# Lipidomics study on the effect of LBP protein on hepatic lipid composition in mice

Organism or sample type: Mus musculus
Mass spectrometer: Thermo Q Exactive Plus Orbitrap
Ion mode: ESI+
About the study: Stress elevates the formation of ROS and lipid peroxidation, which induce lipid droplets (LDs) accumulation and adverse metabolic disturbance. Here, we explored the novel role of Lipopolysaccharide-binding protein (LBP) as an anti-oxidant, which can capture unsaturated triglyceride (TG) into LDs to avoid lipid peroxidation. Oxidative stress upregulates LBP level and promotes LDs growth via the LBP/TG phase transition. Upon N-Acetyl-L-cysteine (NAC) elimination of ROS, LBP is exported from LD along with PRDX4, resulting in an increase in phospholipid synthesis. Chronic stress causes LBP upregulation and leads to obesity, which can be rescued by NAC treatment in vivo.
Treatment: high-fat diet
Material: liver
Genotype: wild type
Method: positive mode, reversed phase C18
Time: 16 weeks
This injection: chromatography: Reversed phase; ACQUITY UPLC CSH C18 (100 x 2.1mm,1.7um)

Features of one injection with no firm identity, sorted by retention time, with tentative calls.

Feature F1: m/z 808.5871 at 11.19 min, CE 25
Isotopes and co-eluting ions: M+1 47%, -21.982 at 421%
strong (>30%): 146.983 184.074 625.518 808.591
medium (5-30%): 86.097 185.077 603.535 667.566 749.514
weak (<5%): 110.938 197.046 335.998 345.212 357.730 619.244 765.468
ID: Best ion formula, uncertain: C44H84NNaO8P+. A better scan would help confirm this.
Peaks: 86.097 = C5H12N+; 146.983 = C2H5NaO4P+; 603.535 = C37H72NaO4+; 749.514 = C41H75NaO8P+; 808.591 = C44H84NNaO8P+ precursor

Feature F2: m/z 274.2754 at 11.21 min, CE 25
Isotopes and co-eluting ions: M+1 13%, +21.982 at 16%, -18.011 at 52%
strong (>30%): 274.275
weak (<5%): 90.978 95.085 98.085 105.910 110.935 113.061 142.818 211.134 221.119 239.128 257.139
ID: The ion is C16H36NO2+. A better scan would help confirm this.

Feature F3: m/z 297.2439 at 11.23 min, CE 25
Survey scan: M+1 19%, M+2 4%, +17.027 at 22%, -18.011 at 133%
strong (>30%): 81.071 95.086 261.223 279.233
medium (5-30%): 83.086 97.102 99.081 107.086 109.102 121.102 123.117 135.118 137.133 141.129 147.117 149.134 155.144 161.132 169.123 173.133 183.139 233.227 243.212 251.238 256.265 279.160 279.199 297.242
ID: The ion is C18H33O3+.
Peaks: 81.071 = C6H9+; 83.086 = C6H11+; 95.086 = C7H11+; 97.102 = C7H13+; 99.081 = C6H11O+; 107.086 = C8H11+; 109.102 = C8H13+; 121.102 = C9H13+; 123.117 = C9H15+; 135.118 = C10H15+; 137.133 = C10H17+; 141.129 = C9H17O+; 147.117 = C11H15+; 149.134 = C11H17+; 155.144 = C10H19O+; 183.139 = C11H19O2+; 251.238 = C17H31O+; 261.223 = C18H29O+; 297.242 = C18H33O3+ precursor

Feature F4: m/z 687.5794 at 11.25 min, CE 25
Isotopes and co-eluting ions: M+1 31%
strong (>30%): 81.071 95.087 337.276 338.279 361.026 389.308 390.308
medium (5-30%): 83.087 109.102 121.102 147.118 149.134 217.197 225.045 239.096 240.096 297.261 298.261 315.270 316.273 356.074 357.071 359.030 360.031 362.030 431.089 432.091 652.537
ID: The ion is C43H76NO5+. Class: Glycerolipids. The selected precursor is its M+1 isotope peak.

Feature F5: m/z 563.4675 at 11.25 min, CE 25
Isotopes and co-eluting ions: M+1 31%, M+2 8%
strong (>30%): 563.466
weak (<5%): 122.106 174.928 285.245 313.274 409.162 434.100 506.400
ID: The ion is C33H64NaO5+. This ion alone may not settle the call.

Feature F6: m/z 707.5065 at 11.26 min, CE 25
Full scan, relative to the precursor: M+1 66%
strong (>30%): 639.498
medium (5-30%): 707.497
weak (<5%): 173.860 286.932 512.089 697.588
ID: Candidate ion formulas, none certain: C48H67O4+ (score 0.40, explains 56%).

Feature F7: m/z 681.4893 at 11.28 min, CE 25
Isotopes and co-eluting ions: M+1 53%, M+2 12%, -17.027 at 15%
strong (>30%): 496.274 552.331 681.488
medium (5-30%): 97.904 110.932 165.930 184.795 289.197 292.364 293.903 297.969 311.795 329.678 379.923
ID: The ion is C41H70KO5+. This ion alone may not settle the call. Much of the strong signal is not assigned to this ion.

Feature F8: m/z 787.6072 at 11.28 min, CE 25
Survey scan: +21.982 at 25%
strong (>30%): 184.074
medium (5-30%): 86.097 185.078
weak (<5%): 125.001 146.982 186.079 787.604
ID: The ion is C44H85NO8P+. The selected precursor is its M+1 isotope peak.

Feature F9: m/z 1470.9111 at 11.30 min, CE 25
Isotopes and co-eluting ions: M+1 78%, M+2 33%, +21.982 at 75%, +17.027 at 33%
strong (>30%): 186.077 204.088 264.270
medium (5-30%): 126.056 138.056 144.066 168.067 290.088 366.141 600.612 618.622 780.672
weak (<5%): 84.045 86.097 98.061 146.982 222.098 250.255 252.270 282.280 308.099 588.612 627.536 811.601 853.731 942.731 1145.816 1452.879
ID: By mass alone: 168.067 C8H10NO3+, 144.066 C6H10NO3+, 126.056 C6H8NO2+.

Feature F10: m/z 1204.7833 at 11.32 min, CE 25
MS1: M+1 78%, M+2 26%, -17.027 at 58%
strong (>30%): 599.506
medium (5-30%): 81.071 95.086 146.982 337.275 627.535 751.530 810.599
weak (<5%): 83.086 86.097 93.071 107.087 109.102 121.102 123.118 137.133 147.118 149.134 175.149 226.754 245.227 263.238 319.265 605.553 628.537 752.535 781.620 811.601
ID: Best ion formula, uncertain: C63H116NO16P2+. This ion alone may not settle the call. Much of the strong signal is not assigned to this ion.

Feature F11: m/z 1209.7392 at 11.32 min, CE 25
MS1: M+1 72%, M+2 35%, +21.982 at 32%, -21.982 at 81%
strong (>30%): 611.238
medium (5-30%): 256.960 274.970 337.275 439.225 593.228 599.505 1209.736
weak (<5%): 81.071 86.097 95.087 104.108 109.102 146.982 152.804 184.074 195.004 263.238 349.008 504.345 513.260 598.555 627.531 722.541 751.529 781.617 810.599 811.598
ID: Best ion formula, uncertain: C63H112NaO16P2+. This ion alone may not settle the call. Much of the strong signal is not assigned to this ion.

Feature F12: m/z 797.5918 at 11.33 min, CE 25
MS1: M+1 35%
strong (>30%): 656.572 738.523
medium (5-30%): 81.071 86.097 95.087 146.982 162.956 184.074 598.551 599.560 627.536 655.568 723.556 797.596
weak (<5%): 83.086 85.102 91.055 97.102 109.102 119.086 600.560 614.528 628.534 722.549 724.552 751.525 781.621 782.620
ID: The ion is C45H83NO8P+. The selected precursor is its M+1 isotope peak.

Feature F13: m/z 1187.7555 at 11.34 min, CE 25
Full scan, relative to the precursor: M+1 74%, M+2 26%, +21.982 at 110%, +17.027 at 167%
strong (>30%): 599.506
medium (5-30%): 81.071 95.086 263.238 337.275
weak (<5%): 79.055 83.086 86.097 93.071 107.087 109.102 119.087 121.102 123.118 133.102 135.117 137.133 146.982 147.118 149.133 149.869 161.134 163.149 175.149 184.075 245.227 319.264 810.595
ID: Best ion formula, uncertain: C63H113O16P2+. Much of the strong signal is not assigned to this ion.

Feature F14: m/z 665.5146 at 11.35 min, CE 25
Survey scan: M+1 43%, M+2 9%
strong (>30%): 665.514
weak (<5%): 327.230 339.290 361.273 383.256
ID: The ion is C41H70NaO5+. This ion alone may not settle the call.

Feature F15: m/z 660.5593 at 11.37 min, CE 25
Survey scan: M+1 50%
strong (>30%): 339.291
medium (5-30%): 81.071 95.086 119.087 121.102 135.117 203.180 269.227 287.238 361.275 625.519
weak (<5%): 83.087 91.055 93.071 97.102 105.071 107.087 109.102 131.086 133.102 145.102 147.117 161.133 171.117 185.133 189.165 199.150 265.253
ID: The ion is C41H74NO5+.

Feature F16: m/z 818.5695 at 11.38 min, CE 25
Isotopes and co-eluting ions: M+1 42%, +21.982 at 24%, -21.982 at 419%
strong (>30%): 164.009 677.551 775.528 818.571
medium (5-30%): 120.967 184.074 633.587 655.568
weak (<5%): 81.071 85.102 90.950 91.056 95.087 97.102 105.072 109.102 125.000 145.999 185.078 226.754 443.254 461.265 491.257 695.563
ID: The ion is C45H82NNaO8P+. A better scan would help confirm this.
Peaks: 164.009 = C2H8NNaO4P+; 655.568 = C41H76NaO4+; 677.551 = C43H74NaO4+; 818.571 = C45H82NNaO8P+ precursor

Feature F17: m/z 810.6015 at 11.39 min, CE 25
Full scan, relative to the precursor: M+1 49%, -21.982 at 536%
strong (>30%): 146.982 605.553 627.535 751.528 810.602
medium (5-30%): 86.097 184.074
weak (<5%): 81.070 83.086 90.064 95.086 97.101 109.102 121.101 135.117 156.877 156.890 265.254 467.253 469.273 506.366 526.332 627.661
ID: Probably PC 36:1, C44H86NO8P, as [M+Na]+. This ion alone may not settle the call.
Peaks: 86.097 = C5H12N+; 146.982 = C2H5NaO4P+; 627.535 = C39H72NaO4+; 810.602 = C44H86NNaO8P+ precursor

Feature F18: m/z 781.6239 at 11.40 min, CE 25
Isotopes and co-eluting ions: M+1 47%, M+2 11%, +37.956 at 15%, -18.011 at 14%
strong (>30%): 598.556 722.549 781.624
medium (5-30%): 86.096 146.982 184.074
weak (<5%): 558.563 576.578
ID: The ion is C43H87N2NaO6P+.

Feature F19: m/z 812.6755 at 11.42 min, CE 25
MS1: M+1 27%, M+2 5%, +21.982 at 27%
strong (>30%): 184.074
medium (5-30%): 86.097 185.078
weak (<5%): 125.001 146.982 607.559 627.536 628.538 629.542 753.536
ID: Probably SM 42:3;O2, C47H91N2O6P, as [M+H]+. The selected precursor is its M+1 isotope peak.
